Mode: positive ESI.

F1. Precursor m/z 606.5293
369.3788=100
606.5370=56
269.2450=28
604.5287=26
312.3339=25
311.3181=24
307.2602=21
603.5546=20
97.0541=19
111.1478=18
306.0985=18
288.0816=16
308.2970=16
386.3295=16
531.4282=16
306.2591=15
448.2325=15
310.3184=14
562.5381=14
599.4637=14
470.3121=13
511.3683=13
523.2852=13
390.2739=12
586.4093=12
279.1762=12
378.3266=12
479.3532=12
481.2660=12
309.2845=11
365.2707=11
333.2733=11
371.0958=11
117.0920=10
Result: Neutral losses: CO2 to 562.5381. By mass alone: 117.0920 C6H13O2+. Retention 34.8 min.

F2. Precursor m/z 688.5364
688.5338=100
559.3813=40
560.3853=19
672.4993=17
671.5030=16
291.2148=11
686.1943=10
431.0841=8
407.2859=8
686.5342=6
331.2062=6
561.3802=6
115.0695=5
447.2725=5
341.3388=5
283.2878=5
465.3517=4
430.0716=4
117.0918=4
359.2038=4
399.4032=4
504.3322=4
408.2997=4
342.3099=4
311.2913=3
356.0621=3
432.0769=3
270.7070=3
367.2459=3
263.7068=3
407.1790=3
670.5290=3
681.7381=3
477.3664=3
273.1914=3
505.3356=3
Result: Neutral losses: NH3 to 671.5030. Ranked ion formulas (unconfirmed): C38H74NO9+ (70% of fragment height). If right, neutral C38H73NO9, [M+H]+. Assuming C38H74NO9+: assigned ions: 672.4993 C37H70NO9+, 671.5030 C38H71O9+, 670.5290 C38H72NO8+, 559.3813 C30H55O9+, 505.3356 C26H49O9+, 367.2459 C21H35O5+, 359.2038 C18H31O7+, 341.3388 C22H45O2+, 311.2913 C20H39O2+, 291.2148 C15H31O5+, 117.0918 C6H13O2+. Retention 32.8 min.

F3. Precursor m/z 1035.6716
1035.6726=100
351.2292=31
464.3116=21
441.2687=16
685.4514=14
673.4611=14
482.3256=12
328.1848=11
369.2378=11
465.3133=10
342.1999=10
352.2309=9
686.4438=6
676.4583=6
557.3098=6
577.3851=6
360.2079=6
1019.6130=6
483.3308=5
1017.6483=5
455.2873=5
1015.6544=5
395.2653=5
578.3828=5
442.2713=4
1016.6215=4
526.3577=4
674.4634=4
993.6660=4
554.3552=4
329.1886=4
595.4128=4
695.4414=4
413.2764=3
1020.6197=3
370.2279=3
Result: Neutral losses: H2O to 1017.6483, HF to 1015.6544. Retention 28.7 min.

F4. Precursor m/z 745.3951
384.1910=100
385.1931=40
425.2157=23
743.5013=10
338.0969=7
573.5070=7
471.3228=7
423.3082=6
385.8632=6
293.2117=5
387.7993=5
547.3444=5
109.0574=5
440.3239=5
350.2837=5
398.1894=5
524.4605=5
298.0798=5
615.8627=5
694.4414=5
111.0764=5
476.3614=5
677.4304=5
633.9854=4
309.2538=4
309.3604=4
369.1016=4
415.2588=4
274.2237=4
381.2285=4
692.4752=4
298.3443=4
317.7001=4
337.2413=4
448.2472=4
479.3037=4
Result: Ranked ion formulas (unconfirmed): C44H57O10+ (69% of fragment height). Retention 29.0 min.

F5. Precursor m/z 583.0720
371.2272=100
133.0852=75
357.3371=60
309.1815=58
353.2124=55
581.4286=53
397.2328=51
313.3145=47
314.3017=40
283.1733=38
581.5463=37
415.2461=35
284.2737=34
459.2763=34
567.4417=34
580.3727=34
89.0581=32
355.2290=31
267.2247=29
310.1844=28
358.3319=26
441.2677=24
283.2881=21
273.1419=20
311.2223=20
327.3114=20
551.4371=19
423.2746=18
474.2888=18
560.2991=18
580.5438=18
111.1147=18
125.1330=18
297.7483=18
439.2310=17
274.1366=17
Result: By mass alone: 125.1330 C9H17+, 111.1147 C8H15+, 89.0581 C4H9O2+. Commonly read as 89.0581 (polyethylene glycol unit), though other structures fit. Retention 30.9 min.

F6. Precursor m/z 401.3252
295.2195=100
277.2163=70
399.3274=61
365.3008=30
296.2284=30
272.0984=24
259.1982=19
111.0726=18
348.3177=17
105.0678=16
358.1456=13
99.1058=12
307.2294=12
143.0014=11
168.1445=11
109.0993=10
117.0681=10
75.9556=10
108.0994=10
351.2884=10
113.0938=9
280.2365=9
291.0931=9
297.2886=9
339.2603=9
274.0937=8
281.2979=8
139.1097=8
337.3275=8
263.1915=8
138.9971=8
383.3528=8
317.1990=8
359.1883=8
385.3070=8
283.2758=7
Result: Neutral losses: 2 H2O to 365.3008. Retention 29.4 min.

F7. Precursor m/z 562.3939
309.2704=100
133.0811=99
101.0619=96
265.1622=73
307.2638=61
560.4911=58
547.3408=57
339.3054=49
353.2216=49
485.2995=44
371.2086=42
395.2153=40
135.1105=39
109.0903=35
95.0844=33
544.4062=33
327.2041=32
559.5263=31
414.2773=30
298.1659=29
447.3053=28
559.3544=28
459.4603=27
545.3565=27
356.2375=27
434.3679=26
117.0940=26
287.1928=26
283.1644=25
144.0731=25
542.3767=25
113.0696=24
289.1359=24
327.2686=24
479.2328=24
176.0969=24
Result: Tentative composition C27H57NNaO9+. Another ion of the same compound would help confirm this. Much of the strong signal is not assigned to this ion. Retention 31.4 min.

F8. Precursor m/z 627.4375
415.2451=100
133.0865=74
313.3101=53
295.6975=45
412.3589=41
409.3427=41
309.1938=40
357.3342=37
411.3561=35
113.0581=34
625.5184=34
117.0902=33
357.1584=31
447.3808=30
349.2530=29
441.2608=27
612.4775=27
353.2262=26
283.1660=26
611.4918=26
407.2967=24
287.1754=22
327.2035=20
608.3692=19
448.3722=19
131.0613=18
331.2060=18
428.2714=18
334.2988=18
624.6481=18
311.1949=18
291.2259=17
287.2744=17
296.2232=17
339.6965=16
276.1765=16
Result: Tentative composition C32H59N4O8+. The call may need more than this one scan. Confidence 0.54. Retention 30.6 min.
Peak formulas, by exact mass: m/z 113.0581 C6H9O2+; m/z 117.0902 C6H13O2+; m/z 131.0613 C8H7N2+; m/z 287.2744 C21H35+; m/z 291.2259 C14H31N2O4+; m/z 311.1949 C16H27N2O4+; m/z 313.3101 C20H41O2+; m/z 349.2530 C18H37O6+; m/z 353.2262 C15H33N2O7+; m/z 357.3342 C22H45O3+; m/z 412.3589 C28H46NO+; m/z 415.2451 C20H35N2O7+; m/z 428.2714 C21H38N3O6+; m/z 441.2608 C22H37N2O7+

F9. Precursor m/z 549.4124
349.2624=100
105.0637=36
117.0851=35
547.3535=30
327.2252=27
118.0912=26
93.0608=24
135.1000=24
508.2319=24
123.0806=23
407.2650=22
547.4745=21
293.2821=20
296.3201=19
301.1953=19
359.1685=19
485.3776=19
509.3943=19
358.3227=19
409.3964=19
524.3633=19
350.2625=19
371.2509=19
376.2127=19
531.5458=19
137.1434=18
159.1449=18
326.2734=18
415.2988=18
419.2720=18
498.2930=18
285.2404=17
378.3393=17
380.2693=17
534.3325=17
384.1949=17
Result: By mass alone: 135.1000 C6H15O3+, 105.0637 C3H9N2O2+. Retention 28.8 min.

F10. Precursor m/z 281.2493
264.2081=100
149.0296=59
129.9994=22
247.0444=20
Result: Tentative composition C18H33O2+. Retention 30.7 min.

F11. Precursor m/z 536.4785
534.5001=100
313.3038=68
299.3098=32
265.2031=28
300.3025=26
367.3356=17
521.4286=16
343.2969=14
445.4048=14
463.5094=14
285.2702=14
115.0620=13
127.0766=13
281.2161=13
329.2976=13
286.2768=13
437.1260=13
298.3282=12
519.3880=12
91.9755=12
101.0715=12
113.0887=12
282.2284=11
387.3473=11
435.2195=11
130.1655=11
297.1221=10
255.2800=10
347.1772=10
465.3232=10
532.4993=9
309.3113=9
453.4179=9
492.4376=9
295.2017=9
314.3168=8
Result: By mass alone: 127.0766 C7H11O2+, 101.0715 C4H9N2O+. Retention 33.6 min.

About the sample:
Species: Bacillus
Acquired on: micrOTOF-Q II
Medium: A1 liquid medium
Setting: marine, Antarctica
Extract: ethyl acetate
Insecticidal activity class: C
Material: bacterial culture extract
Method: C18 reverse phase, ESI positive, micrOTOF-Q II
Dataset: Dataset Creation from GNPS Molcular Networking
